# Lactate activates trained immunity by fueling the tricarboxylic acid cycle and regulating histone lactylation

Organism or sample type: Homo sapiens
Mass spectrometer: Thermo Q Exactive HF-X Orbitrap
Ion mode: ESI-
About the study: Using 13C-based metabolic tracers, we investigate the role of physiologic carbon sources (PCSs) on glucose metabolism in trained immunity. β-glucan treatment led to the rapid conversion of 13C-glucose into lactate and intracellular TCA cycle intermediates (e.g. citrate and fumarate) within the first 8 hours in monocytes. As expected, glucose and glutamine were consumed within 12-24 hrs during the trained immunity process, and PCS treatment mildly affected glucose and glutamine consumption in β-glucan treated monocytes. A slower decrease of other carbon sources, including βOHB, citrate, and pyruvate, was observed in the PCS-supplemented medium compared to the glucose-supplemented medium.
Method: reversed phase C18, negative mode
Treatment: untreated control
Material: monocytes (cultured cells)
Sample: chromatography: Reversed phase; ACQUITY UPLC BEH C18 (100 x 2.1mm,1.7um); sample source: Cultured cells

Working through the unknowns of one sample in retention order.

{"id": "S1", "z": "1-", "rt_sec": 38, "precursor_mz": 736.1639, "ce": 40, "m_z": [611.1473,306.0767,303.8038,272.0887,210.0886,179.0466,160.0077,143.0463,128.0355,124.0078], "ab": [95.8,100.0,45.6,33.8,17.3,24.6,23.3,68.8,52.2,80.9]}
No confident match or formula.

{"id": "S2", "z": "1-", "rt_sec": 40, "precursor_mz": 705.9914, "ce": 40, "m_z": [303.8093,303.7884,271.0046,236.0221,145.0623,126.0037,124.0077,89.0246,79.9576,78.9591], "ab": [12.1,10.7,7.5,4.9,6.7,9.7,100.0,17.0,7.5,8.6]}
Unassigned.

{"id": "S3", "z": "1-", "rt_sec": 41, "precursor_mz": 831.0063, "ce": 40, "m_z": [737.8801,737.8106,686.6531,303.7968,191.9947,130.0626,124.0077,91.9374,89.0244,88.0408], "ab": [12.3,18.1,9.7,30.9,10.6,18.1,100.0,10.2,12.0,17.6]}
Not annotated.

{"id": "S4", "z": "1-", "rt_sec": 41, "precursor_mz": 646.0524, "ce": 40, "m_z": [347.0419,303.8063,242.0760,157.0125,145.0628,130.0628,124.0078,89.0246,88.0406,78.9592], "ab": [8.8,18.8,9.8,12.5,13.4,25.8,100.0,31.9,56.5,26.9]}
No confident match or formula.

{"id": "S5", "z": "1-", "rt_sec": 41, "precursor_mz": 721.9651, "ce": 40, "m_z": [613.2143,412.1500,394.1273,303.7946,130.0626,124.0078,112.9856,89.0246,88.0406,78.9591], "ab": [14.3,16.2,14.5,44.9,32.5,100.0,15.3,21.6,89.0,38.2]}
Unassigned. The spectrum may be mixed.

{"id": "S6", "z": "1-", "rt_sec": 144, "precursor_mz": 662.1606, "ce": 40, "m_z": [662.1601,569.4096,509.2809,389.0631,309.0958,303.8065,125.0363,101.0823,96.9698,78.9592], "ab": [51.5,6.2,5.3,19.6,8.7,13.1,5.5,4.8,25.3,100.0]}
No confident match or formula.

{"id": "S7", "rt_sec": 546, "precursor_mz": 661.4487, "ce": 40, "m_z": [661.4477,433.2364,341.2106,319.2285,262.0829,230.0930,179.1085,171.0070,152.9964,78.9592], "ab": [13.7,11.3,16.0,65.7,12.6,16.6,9.9,43.6,59.4,100.0], "ann": ["C35H66O9P- precursor","C21H38O7P-","C15H34O6P-","C20H31O3-","","","C11H15O2-","C3H8O6P-","C3H6O5P-","O3P-"]}
Best ion formula, uncertain: C35H66O9P-. Confidence 0.51. The spectrum may be mixed.

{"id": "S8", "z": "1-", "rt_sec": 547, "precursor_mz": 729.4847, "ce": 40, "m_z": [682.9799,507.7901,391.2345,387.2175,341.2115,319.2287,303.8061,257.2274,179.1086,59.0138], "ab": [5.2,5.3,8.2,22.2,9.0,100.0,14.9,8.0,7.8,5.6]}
Candidate ion formulas, none certain: C39H69O12- (56% of fragment height). Under C39H69O12-: main product ions: 391.2345 C19H35O8-, 387.2175 C23H31O5-, 341.2115 C22H29O3-, 319.2287 C20H31O3-, 257.2274 C19H29-, 179.1086 C11H15O2-, 59.0138 C2H3O2-.
